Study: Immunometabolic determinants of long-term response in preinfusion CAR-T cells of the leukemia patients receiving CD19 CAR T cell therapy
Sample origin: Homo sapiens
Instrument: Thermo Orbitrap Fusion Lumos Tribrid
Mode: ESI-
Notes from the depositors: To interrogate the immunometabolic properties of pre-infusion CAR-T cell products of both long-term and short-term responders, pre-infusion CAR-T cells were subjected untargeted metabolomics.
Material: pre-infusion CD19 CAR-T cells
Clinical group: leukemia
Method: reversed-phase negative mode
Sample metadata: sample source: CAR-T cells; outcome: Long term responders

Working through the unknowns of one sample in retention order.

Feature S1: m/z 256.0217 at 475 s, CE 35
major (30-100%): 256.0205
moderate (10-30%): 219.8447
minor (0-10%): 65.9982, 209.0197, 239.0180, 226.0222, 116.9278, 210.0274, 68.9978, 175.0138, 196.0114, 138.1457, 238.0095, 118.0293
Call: Ion C8H6N3O7-, likely [M-H]- of C8H7N3O7; structure open.

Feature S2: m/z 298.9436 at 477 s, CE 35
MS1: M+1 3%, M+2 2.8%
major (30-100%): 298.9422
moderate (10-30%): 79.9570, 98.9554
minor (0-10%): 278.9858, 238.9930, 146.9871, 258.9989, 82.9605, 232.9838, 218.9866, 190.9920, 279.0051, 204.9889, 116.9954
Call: Reads as inorganic or metal-containing ion.

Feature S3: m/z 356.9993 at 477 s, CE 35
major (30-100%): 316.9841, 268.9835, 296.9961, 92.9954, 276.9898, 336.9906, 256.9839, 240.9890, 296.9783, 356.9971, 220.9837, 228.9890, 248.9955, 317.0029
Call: Mass differences fit HF to 336.9906. No formula scored well. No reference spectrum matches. The spectrum may be mixed.

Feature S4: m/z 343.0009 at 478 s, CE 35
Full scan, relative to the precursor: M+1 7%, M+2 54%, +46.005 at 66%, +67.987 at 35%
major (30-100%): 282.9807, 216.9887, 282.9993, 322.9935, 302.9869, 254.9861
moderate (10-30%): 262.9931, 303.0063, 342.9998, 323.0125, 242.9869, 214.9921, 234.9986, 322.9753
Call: Reads as metal adduct ion.

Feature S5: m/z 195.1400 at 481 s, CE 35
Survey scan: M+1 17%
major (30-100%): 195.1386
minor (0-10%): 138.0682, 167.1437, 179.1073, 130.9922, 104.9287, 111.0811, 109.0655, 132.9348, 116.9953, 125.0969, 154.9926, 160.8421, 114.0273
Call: Tentative composition C12H19O2-.
Annotated peaks: 109.0655 = C7H9O-; 111.0811 = C7H11O-; 125.0969 = C8H13O-; 138.0682 = C8H10O2-•; 167.1437 = C11H19O-; 179.1073 = C11H15O2-; 195.1386 = C12H19O2- (precursor)

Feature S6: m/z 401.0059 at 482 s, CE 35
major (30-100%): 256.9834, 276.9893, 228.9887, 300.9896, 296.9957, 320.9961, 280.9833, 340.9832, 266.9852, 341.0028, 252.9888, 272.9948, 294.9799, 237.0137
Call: Mass differences fit C2H4O2 to 340.9832. No formula scored well. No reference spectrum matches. The spectrum may be mixed.

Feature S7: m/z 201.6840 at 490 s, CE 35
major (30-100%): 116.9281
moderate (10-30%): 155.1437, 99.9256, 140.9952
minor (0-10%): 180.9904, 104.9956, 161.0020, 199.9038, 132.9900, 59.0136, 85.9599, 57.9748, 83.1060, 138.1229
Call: Reads as inorganic or metal-containing ion. This scan alone may not settle the call. The spectrum may be mixed.

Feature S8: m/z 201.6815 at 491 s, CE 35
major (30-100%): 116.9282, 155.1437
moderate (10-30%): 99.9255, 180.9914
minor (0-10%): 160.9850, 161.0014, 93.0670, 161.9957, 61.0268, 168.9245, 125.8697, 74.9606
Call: Reads as inorganic or metal-containing ion. This scan alone may not settle the call. The spectrum may be mixed.

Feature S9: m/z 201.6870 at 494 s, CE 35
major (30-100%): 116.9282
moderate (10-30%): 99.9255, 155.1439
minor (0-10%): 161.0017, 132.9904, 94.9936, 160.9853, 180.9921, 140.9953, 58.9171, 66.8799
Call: Reads as inorganic or metal-containing ion.

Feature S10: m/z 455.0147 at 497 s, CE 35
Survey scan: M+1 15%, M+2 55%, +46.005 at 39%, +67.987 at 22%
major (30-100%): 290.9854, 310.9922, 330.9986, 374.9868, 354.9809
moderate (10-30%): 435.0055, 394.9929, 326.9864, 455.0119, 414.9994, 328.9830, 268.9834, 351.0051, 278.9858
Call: Mass differences fit HF to 435.0055, C2H4O2 to 394.9929. No formula scored well. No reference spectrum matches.

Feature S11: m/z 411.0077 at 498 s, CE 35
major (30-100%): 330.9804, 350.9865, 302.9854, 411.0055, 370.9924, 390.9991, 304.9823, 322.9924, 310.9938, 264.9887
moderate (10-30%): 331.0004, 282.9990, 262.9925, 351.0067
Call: Mass differences fit HF to 390.9991. Candidate ion formulas, none certain: C16H11BrF3N4O- 0.33. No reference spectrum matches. The spectrum may be mixed.

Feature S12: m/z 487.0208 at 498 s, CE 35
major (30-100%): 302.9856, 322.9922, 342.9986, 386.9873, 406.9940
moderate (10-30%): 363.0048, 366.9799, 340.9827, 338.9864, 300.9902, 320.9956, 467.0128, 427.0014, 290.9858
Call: Reads as metal adduct ion. The spectrum may be mixed.

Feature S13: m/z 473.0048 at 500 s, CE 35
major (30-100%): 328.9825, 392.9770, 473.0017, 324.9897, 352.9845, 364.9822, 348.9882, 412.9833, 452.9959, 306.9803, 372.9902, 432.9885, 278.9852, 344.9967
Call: Reads as metal adduct ion. This scan alone may not settle the call. The spectrum may be mixed.

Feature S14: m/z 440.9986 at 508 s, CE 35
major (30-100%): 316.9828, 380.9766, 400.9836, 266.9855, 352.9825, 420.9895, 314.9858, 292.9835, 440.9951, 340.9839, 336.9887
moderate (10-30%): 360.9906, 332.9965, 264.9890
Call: Mass differences fit HF to 420.9895, C2H4O2 to 380.9766. No formula scored well. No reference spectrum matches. The spectrum may be mixed.

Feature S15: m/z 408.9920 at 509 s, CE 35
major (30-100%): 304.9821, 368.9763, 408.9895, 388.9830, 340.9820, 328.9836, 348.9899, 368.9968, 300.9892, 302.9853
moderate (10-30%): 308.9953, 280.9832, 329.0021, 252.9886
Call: Reads as metal adduct ion. The spectrum may be mixed.
